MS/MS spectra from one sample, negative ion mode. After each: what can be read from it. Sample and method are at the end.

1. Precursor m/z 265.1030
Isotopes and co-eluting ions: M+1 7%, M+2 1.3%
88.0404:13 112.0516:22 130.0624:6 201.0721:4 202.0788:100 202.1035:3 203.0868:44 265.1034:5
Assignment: Fragments with one fitting formula: 112.0516 C4H6N3O-, 88.0404 C3H6NO2-. Ranked ion formulas (unconfirmed): C21H13- 0.11. Retention 6.4 min. Energy setting: 33.

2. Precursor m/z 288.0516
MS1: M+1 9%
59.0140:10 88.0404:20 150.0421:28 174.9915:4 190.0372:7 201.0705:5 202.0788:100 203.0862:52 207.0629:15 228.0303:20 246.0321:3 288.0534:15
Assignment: Neutral losses: C2H4O2 to 228.0303. Fragments with one fitting formula: 88.0404 C3H6NO2-, 59.0140 C2H3O2-. Retention 6.5 min. Energy setting: 33.

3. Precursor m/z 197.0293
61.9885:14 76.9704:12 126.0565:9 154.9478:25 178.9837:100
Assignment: Likely inorganic or metal-containing ion. The spectrum may be mixed. Retention 6.5 min. Energy setting: 33.

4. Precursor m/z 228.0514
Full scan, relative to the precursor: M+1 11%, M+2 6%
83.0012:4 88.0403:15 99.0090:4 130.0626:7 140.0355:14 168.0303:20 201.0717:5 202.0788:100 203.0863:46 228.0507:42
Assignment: Neutral losses: C2H4O2 to 168.0303. Fragments with one fitting formula: 140.0355 C6H6NO3-, 88.0403 C3H6NO2-. Retention 6.5 min. Energy setting: 33.

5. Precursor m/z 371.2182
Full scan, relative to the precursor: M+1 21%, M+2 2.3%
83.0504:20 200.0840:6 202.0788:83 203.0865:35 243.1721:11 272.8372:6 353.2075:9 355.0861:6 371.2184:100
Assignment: Neutral losses: H2O to 353.2075. Fragments with one fitting formula: 83.0504 C5H7O-. Retention 6.5 min. Energy setting: 33.

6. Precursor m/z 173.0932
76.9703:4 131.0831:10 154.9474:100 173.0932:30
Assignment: C7H13N2O3-; most likely C7H14N2O3 as [M-H]-. No structure assigned. Some main peaks are unassigned, so the spectrum may be mixed. The spectrum may be mixed. Retention 6.6 min. Energy setting: 33.

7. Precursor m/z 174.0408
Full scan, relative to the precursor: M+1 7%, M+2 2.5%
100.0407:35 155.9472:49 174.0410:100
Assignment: Ion formula probably C6H8NO5-. This ion alone may not settle the call. Retention 6.7 min. Energy setting: 33.

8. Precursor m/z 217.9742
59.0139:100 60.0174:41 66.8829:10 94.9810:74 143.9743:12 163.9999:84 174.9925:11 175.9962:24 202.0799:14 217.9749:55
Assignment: No annotation. The spectrum may be mixed. Retention 6.8 min. Energy setting: 33.

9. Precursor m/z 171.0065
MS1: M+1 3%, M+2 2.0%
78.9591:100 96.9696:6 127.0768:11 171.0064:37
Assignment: Ion formula probably C4H8ClO5-. This ion alone may not settle the call. Retention 6.8 min. Energy setting: 33.
Peak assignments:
171.0064 C4H8ClO5- precursor
96.9696 CH2ClO3-
78.9591 CClO2-

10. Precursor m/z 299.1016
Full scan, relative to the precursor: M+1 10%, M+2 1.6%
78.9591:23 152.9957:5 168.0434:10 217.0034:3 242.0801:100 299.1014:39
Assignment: Ranked ion formulas (unconfirmed): C9H20N2O7P- 0.62. If C9H20N2O7P-: assigned ions: 242.0801 C7H17NO6P-, 168.0434 C4H11NO4P-, 152.9957 C3H6O5P-, 78.9591 O3P-. Retention 6.9 min. Energy setting: 33.

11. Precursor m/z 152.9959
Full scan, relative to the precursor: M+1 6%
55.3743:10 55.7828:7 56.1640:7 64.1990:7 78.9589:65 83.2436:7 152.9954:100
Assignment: Ion formula probably C3H6O5P-. This ion alone may not settle the call. Retention 6.9 min. Energy setting: 33.
Peak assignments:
152.9954 C3H6O5P- precursor
78.9589 O3P-

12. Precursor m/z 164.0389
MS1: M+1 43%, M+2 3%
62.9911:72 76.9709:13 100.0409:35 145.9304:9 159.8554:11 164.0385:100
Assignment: Fragments with one fitting formula: 100.0409 C4H6NO2-. Retention 6.9 min. Energy setting: 33.

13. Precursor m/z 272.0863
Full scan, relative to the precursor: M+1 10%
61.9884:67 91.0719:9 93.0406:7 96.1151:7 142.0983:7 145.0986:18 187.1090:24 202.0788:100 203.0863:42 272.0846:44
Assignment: Fragments with one fitting formula: 145.0986 C6H13N2O2-, 142.0983 C6H12N3O-. Retention 6.9 min. Energy setting: 33.

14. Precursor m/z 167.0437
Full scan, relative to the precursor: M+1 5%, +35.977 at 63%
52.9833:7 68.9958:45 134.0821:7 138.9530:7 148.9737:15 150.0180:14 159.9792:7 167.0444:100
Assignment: C5H8N2NaO3-; most likely C5H10N2O3 as [M+Na-2H]-. No structure assigned. Likely class: Carboxylic acids and derivatives. This ion alone may not settle the call. Retention 6.9 min. Energy setting: 33.
Peak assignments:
167.0444 C5H8N2NaO3- precursor
150.0180 C5H5NNaO3-
68.9958 CH2NaO2-

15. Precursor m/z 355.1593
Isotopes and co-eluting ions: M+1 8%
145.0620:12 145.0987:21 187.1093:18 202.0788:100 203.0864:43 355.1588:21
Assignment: Fragments with one fitting formula: 145.0987 C6H13N2O2-, 145.0620 C5H9N2O3-. Retention 6.9 min. Energy setting: 33.

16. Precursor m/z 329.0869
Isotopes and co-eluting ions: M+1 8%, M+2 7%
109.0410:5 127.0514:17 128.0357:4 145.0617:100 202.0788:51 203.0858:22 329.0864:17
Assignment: Ranked ion formulas (unconfirmed): C13H12F3N4O3- 0.66. The first would be C13H13F3N4O3 as [M-H]-. If C13H12F3N4O3-: fragments: 145.0617 C5H9N2O3-, 127.0514 C5H7N2O2-. Retention 6.9 min. Energy setting: 33.

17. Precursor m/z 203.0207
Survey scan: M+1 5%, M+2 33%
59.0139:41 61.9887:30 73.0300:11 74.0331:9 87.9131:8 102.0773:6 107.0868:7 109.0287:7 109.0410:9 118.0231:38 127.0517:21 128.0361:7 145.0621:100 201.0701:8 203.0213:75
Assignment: Fragments with one fitting formula: 59.0139 C2H3O2-. Retention 6.9 min. Energy setting: 33.

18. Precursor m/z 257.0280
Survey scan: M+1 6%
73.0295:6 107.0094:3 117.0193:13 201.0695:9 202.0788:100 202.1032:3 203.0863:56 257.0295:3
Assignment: Fragments with one fitting formula: 117.0193 C4H5O4-, 73.0295 C3H5O2-. Retention 7.0 min. Energy setting: 33.

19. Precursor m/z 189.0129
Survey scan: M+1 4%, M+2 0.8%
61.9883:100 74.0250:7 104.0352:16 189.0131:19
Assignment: No annotation. Retention 7.0 min. Energy setting: 33.

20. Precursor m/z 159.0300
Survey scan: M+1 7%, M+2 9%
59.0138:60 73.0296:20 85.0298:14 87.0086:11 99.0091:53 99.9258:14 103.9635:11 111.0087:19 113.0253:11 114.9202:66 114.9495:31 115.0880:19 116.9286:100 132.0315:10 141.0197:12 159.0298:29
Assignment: Composition C6H7O5-; not identified further. Retention 7.0 min. Energy setting: 33.

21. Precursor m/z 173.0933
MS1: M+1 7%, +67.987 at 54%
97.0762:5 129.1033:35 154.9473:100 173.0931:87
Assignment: C7H13N2O3-; most likely C7H14N2O3 as [M-H]-. No structure assigned. Retention 7.0 min. Energy setting: 33.

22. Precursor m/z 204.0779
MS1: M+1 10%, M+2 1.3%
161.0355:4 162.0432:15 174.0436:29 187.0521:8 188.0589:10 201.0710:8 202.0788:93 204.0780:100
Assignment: Ion formula probably C10H10N3O2-. Retention 7.0 min. Energy setting: 33.

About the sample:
Acquired on: Thermo Orbitrap Exploris 120
Run type: pooled QC
Sample: chromatography: HILIC; ACQUITY UPLC BEH Amide (150 x 2.1 mm, 1.7 μm); material: Colon
Data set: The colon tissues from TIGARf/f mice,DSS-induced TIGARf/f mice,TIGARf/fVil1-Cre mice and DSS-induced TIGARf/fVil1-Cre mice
